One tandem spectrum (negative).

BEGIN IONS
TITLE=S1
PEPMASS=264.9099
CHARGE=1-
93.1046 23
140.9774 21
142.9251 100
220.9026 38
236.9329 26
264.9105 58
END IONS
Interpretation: Reads as inorganic or metal-containing ion. Elutes at 6.1 min. Collision energy 40.

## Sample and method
Organism: Mus musculus
MS platform: Thermo Q Exactive HF hybrid Orbitrap
Run details: material: anterior cingulate cortex; genotype: FMR1 knockout; sample source: Anterior Cingulate Cortex; treatment: KO
Data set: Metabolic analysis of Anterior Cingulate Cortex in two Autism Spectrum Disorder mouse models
